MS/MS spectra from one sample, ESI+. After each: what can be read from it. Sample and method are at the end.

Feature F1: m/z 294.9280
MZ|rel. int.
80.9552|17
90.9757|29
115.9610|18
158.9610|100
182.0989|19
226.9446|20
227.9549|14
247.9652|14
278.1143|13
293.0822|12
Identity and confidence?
Reads as inorganic or metal-containing ion. A better scan would help confirm this. Retention time: 9.8 min.

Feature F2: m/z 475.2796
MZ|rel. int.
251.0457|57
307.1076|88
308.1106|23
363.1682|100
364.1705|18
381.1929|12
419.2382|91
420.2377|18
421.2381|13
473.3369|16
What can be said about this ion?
Formula candidates: C26H39N2O6+, score 0.09. Retention time: 7.4 min.

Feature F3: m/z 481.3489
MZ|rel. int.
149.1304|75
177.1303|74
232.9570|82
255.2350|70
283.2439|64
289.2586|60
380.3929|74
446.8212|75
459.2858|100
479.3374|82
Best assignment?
Ion formula probably C26H50NaO6+. Another ion of the same compound would help confirm this. Retention time: 7.8 min.

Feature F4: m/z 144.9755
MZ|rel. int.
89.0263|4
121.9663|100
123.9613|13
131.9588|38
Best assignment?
Reads as inorganic or metal-containing ion. Retention time: 8.7 min.

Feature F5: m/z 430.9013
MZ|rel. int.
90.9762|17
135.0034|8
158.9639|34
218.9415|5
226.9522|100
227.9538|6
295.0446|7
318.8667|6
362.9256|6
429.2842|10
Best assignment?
Reads as inorganic or metal-containing ion. Retention time: 9.9 min.

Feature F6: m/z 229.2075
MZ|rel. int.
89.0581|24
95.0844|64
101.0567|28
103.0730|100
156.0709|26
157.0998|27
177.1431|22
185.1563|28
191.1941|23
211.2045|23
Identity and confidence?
Unknown. Retention time: 7.0 min.

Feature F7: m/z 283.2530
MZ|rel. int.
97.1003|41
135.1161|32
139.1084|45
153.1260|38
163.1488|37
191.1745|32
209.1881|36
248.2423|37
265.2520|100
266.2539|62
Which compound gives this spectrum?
No annotation. Retention time: 7.7 min.

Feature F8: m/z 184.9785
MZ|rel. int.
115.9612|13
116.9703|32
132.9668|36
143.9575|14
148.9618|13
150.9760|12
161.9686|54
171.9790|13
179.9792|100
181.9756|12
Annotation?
Reads as inorganic or metal-containing ion. Retention time: 10.0 min.

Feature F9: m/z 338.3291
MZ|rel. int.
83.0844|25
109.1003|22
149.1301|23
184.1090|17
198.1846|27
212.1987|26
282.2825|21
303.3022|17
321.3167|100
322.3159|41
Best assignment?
Fragments with one fitting formula: 83.0844 C6H11+. Retention time: 8.4 min.

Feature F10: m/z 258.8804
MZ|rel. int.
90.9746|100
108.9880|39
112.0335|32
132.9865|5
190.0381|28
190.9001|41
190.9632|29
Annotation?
Reads as inorganic or metal-containing ion. A better scan would help confirm this. Retention time: 9.8 min.

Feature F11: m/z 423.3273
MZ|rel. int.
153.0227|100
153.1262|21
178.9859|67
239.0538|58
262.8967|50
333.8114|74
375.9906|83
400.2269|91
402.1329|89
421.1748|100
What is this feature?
Ion formula probably C27H44NaO2+. Another ion of the same compound would help confirm this. Much of the strong signal is not assigned to this ion. Retention time: 8.1 min.

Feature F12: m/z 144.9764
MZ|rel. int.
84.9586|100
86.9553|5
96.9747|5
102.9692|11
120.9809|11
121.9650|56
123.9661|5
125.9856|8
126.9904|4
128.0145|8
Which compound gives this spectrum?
Reads as inorganic or metal-containing ion. Retention time: 10.0 min.

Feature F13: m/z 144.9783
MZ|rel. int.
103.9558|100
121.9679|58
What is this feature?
Reads as inorganic or metal-containing ion. A better scan would help confirm this. Retention time: 8.4 min.

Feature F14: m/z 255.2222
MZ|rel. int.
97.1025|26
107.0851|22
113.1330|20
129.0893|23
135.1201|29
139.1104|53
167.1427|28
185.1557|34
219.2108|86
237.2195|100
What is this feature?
Unknown. Retention time: 7.2 min.

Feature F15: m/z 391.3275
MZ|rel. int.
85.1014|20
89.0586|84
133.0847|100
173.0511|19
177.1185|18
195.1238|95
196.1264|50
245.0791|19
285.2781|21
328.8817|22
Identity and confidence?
Fragments with one fitting formula: 89.0586 C4H9O2+, 85.1014 C6H13+. Retention time: 7.4 min.

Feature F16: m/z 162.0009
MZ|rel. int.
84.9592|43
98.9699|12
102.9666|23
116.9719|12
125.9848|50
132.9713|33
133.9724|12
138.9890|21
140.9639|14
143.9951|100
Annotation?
Reads as inorganic or metal-containing ion. A better scan would help confirm this. Retention time: 10.0 min.

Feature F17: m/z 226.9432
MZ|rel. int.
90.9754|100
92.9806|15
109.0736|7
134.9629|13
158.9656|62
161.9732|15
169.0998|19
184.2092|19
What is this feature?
Reads as inorganic or metal-containing ion. A better scan would help confirm this. Retention time: 9.9 min.

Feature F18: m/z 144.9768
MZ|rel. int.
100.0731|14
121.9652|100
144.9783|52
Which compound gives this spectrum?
Reads as inorganic or metal-containing ion. A better scan would help confirm this. Retention time: 8.7 min.

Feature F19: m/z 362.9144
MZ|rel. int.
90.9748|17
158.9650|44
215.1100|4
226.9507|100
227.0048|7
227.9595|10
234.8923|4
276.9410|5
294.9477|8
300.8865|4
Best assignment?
Reads as inorganic or metal-containing ion. Retention time: 9.9 min.

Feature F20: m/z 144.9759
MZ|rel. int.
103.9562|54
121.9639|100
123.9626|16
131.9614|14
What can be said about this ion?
Reads as inorganic or metal-containing ion. Retention time: 9.4 min.

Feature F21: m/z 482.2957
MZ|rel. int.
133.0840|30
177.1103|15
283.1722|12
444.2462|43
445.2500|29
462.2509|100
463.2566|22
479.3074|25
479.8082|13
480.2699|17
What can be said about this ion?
Ion formula probably C22H44NO10+. This spectrum alone may not be enough to confirm it. Much of the strong signal is not assigned to this ion. Retention time: 7.1 min.

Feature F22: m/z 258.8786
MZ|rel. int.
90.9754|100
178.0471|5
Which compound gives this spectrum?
Reads as inorganic or metal-containing ion. A better scan would help confirm this. Retention time: 9.9 min.

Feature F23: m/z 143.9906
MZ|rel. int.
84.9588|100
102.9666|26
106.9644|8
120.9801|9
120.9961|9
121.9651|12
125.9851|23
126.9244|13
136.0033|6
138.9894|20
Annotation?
Reads as inorganic or metal-containing ion. Retention time: 10.0 min.

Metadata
Species: Homo sapiens
MS platform: maXis
Run details: method: C18 reverse phase, ESI positive, maXis; material: facial skin swab; extract: ethanol-water 1:1; clinical group: healthy
Data set: Shiseido skin samples
Accession: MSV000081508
